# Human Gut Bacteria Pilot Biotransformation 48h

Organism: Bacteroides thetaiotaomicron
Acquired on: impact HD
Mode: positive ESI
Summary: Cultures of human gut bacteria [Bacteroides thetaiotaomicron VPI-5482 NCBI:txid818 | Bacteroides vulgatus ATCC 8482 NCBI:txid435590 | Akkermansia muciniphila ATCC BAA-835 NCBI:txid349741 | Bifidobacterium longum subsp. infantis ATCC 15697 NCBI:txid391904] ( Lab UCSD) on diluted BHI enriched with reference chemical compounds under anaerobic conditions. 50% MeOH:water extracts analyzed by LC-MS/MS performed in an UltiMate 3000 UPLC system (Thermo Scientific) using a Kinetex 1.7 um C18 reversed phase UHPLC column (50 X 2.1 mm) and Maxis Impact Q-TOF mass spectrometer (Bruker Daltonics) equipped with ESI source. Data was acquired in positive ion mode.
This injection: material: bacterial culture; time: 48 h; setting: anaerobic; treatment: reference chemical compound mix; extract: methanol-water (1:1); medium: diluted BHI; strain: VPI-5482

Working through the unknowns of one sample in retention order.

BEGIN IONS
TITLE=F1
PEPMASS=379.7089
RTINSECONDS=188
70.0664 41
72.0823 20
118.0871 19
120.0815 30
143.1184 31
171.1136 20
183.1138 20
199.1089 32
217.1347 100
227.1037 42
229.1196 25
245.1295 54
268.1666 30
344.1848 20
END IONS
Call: By mass alone: 171.1136 C8H15N2O2+, 143.1184 C7H15N2O+, 120.0815 C8H10N+, 118.0871 C5H12NO2+. Often a marker: 120.0815 (phenylalanine immonium); isomers are possible.

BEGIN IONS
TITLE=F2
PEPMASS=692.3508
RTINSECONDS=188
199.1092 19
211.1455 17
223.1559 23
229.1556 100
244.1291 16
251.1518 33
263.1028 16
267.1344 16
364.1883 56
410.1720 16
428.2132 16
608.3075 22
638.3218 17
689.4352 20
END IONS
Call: Mass differences fit 3 H2O to 638.3218.

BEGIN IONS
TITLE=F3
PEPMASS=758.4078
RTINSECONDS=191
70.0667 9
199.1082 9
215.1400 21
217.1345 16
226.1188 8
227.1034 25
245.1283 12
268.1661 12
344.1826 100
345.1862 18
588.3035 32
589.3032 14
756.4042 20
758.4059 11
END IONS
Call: Likely formula C37H55N7O10 ([M+H]+, ion C37H56N7O10+). This scan alone may not settle the call. Confidence 0.77.
Chance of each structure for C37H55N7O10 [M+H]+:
CC(NC(=O)C(N)C(C)C)C(=O)N1CCCC1C(=O)NC(Cc1ccccc1)C(=O)N1CCCC1C(=O)NC(CCC(=O)O)C(=O)NC(C(=O)O)C(C)C (in silico) (16%)
something else (84%)
Peaks:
m/z 199.1082 C9H15N2O3+
m/z 215.1400 C10H19N2O3+
m/z 217.1345 C13H17N2O+
m/z 227.1034 C10H15N2O4+
m/z 245.1283 C12H15N5O+•
m/z 344.1826 C15H26N3O6+
m/z 588.3035 C24H42N7O10+ loss of C13H14

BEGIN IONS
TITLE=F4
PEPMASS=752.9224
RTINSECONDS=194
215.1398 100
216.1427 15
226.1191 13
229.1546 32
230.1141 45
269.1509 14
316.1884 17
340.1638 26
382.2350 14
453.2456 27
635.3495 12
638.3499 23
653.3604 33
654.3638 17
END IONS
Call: Not annotated.

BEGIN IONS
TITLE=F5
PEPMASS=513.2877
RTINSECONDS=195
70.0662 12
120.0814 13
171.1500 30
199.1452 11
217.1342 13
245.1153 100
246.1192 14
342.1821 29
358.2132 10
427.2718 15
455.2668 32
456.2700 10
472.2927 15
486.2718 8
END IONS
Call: By mass alone: 171.1500 C9H19N2O+, 120.0814 C8H10N+.

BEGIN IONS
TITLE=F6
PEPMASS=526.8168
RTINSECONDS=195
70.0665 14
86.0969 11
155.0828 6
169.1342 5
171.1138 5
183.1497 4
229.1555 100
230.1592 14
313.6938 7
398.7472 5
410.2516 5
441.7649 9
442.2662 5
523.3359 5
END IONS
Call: By mass alone: 169.1342 C9H17N2O+, 155.0828 C7H11N2O2+, 86.0969 C5H12N+.

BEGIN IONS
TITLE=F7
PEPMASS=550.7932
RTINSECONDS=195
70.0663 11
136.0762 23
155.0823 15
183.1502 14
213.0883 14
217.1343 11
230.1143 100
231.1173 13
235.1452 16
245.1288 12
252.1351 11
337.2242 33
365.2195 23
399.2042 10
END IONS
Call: By mass alone: 155.0823 C7H11N2O2+, 136.0762 C8H10NO+. Often a marker: 136.0762 (tyrosine immonium); isomers are possible.

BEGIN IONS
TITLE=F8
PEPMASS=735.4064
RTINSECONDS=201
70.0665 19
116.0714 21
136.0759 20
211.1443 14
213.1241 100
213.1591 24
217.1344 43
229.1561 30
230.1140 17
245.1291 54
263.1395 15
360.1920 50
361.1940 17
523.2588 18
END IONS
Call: [M+H]+ of C39H54N6O8; a weak lead is CC(C)CC(N)C(=O)NC(C(=O)NC(Cc1ccc(O)cc1)C(=O)N1CCCC1C(=O)NC(Cc1ccccc1)C(=O)N1CCCC1C(=O)O)C(C)C or something close to it. Class: Polypeptides. Confidence 0.52.
Chance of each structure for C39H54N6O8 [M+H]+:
CC(C)CC(N)C(=O)NC(C(=O)NC(Cc1ccc(O)cc1)C(=O)N1CCCC1C(=O)NC(Cc1ccccc1)C(=O)N1CCCC1C(=O)O)C(C)C (38%)
CCC(C)C(NC(=O)C(N)C(C)C)C(=O)NC(Cc1ccc(O)cc1)C(=O)N1CCCC1C(=O)NC(Cc1ccccc1)C(=O)N1CCCC1C(=O)O (in silico) (3%)
something else (59%)
Peaks:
m/z 116.0714 C5H10NO2+
m/z 136.0759 C8H10NO+
m/z 211.1443 C11H19N2O2+
m/z 213.1241 C10H17N2O3+
m/z 217.1344 C13H17N2O+
m/z 229.1561 C11H21N2O3+
m/z 230.1140 C9H16N3O4+
m/z 245.1291 C14H17N2O2+
m/z 523.2588 C28H35N4O6+

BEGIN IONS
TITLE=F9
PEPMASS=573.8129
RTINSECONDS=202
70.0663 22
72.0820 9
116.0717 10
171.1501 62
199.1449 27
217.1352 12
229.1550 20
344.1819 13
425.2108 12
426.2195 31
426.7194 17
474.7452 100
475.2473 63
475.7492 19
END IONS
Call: By mass alone: 171.1501 C9H19N2O+, 116.0717 C5H10NO2+.

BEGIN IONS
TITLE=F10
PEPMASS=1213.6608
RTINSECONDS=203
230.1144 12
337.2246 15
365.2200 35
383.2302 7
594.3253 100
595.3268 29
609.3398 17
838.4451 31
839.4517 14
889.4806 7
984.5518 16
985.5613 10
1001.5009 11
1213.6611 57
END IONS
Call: Best ion formula, uncertain: C61H89N12O14+.

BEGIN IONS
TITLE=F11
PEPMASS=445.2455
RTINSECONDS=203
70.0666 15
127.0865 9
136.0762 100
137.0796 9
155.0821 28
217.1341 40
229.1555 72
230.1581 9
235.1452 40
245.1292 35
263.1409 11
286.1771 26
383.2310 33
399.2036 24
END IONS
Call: Mass differences fit C2H6O to 399.2036. By mass alone: 155.0821 C7H11N2O2+, 136.0762 C8H10NO+. Often a marker: 136.0762 (tyrosine immonium); isomers are possible. Candidate ion formulas, none certain: C23H33N4O5+ 0.24.

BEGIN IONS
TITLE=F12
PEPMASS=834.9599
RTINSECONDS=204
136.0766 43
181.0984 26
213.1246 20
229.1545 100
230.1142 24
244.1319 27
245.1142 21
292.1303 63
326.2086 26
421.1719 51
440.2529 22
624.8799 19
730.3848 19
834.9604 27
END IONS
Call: By mass alone: 136.0766 C8H10NO+. Often a marker: 136.0766 (tyrosine immonium); isomers are possible.

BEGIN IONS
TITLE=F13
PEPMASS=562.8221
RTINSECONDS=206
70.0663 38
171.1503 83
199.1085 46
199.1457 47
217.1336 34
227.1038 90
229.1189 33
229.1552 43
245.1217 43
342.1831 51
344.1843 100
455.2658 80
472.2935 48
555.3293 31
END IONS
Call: By mass alone: 171.1503 C9H19N2O+.

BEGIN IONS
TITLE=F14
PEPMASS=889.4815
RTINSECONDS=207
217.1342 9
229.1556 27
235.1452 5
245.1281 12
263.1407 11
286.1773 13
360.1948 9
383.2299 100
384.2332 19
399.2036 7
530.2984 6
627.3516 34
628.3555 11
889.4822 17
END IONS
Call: [M+H]+ of C46H64N8O10; a weak lead is CCC(C)C(NC(=O)C1CCCN1C(=O)CNC(=O)C1CCCN1C(=O)C(Cc1ccccc1)NC(=O)C1CCCN1C(=O)C(Cc1ccc(O)cc1)NC(=O)C(N)C(C)C)C(=O)O or something close to it. Confidence 0.51.
Chance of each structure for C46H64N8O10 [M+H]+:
CCC(C)C(NC(=O)C1CCCN1C(=O)CNC(=O)C1CCCN1C(=O)C(Cc1ccccc1)NC(=O)C1CCCN1C(=O)C(Cc1ccc(O)cc1)NC(=O)C(N)C(C)C)C(=O)O (38%)
something else (62%)
Peaks:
m/z 217.1342 C13H17N2O+
m/z 229.1556 C11H21N2O3+
m/z 235.1452 C13H19N2O2+
m/z 245.1281 C12H15N5O+•
m/z 263.1407 C14H19N2O3+
m/z 286.1773 C13H24N3O4+
m/z 889.4822 C46H65N8O10+ (precursor)

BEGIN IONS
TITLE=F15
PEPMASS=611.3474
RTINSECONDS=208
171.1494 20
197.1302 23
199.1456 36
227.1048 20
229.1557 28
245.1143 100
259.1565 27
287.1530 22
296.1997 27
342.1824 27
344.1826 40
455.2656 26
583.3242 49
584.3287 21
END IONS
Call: Not annotated.

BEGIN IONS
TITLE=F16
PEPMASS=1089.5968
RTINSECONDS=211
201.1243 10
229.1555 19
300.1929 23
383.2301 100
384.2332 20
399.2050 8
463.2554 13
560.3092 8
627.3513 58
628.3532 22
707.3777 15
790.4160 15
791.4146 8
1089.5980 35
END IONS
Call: [M+H]+ of C55H80N10O13; a weak lead is CCC(C)C(NC(=O)C1CCCN1C(=O)CNC(=O)C1CCCN1C(=O)C(Cc1ccccc1)NC(=O)C1CCCN1C(=O)C(Cc1ccc(O)cc1)NC(=O)C(NC(=O)C(CC(C)C)NC(=O)C(N)CO)C(C)C)C(=O)O or something close to it. Class: Polypeptides. Confidence 0.50.
Chance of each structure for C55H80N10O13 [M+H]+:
CCC(C)C(NC(=O)C1CCCN1C(=O)CNC(=O)C1CCCN1C(=O)C(Cc1ccccc1)NC(=O)C1CCCN1C(=O)C(Cc1ccc(O)cc1)NC(=O)C(NC(=O)C(CC(C)C)NC(=O)C(N)CO)C(C)C)C(=O)O (50%)
something else (50%)
Peaks:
m/z 201.1243 C9H17N2O3+
m/z 229.1555 C11H21N2O3+
m/z 300.1929 C14H26N3O4+
m/z 1089.5980 C55H81N10O13+ (precursor)

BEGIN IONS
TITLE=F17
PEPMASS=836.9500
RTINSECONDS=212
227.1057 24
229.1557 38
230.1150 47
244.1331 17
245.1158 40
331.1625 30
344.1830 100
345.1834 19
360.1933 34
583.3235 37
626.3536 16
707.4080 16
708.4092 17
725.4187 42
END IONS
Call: Not annotated.

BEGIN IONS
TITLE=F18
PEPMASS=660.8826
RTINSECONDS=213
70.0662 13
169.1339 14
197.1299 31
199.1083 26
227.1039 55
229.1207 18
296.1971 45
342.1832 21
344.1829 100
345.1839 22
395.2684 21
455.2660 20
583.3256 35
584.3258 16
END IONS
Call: No annotation.

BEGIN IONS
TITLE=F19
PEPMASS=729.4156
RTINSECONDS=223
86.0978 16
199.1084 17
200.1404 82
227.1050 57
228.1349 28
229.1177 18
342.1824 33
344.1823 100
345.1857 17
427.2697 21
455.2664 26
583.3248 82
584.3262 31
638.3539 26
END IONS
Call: Mass differences fit C3H9NO2 to 638.3539.

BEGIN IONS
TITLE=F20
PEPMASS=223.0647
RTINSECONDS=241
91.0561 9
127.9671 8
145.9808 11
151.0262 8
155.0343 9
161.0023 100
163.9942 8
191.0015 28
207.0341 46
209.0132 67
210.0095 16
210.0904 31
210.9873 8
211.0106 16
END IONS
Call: Reads as iron adduct ion (FeC8H18NONa+). This scan alone may not settle the call. Confidence 0.69.

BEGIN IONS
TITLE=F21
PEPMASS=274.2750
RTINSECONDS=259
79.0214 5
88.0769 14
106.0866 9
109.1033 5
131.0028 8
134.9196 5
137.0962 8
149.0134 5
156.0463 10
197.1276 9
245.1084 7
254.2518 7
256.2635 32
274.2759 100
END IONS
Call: Ion formula C16H36NO2+; adduct and structure open.

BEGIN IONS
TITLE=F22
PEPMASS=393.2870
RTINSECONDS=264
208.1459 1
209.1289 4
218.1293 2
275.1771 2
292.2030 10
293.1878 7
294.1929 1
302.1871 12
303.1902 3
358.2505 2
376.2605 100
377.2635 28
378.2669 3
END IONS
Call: [M+NH4]+ of C21H33N3O3; best candidate, uncertain: CC(C)(C)C(=O)Nc1cc(NC(=O)C(C)(C)C)cc(NC(=O)C(C)(C)C)c1. Class: Benzene and substituted derivatives. Confidence 0.67.
Chance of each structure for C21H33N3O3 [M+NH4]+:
CC(C)(C)C(=O)Nc1cc(NC(=O)C(C)(C)C)cc(NC(=O)C(C)(C)C)c1 (67%)
N-[3,5-bis(2-methylbutanoylamino)phenyl]-2-methylbutanamide, CCC(C)C(=O)Nc1cc(NC(=O)C(C)CC)cc(NC(=O)C(C)CC)c1 (5%)
something else (28%)
Peaks:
m/z 209.1289 C11H17N2O2+ loss of C10H20N2O
m/z 292.2030 C16H26N3O2+ loss of C5H11NO
m/z 293.1878 C16H25N2O3+ loss of C5H12N2
m/z 376.2605 C21H34N3O3+ loss of NH3

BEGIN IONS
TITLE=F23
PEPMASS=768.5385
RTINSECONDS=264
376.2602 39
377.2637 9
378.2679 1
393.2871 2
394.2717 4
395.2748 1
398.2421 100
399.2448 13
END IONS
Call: [2M+NH4]+ of C21H33N3O3; best candidate, uncertain: CC(C)(C)C(=O)Nc1cc(NC(=O)C(C)(C)C)cc(NC(=O)C(C)(C)C)c1. This ion alone may not settle the call. Confidence 0.56.
Peaks:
m/z 398.2421 C18H32N5O5+

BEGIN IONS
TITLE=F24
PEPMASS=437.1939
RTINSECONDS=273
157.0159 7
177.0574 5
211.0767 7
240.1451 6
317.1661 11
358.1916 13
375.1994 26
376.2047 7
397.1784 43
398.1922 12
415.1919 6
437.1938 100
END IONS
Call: Best ion formula, uncertain: C24H30NaO6+. This scan alone may not settle the call.

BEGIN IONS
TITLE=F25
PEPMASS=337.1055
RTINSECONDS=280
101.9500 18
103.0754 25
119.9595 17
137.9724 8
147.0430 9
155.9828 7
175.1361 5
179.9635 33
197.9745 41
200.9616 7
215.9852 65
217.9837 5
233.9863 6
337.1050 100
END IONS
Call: Ion formula C18H18NaO5+; adduct and structure open. This ion alone may not settle the call. Much of the strong signal is not assigned to this ion.

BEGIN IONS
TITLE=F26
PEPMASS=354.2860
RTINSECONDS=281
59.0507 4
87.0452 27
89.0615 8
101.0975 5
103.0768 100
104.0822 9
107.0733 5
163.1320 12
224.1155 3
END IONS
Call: Best ion formula, uncertain: C17H40NO6+. This scan alone may not settle the call. Confidence 0.69.
Chance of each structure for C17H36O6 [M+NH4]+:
CCCCOCCOCCOCOCCOCCOCCCC (28%)
something else (72%)
Peaks:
m/z 87.0452 C4H7O2+
m/z 101.0975 C6H13O+
m/z 103.0768 C5H11O2+

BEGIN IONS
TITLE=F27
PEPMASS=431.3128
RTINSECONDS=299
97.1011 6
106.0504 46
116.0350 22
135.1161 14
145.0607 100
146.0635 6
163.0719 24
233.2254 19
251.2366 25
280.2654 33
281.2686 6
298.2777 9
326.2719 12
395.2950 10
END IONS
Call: Likely formula C22H42N2O6 ([M+H]+, ion C22H43N2O6+). Class: Carboxylic acids and derivatives. This ion alone may not settle the call. Confidence 0.90.
Peaks:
m/z 97.1011 C7H13+
m/z 106.0504 C3H8NO3+
m/z 116.0350 C4H6NO3+
m/z 145.0607 C5H9N2O3+
m/z 163.0719 C5H11N2O4+
m/z 280.2654 C18H34NO+ loss of C4H9NO5
m/z 326.2719 C19H36NO3+ loss of C3H7NO3

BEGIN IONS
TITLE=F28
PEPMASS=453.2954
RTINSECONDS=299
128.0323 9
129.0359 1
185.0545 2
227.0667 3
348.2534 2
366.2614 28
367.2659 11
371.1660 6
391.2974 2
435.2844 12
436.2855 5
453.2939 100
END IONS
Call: Ion formula C22H42N2NaO6+; adduct and structure open. This ion alone may not settle the call.

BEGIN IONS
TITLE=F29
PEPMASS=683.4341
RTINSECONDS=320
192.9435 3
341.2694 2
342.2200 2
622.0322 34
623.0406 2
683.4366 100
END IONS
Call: Best ion formula, uncertain: C35H64NaO11+. This ion alone may not settle the call.
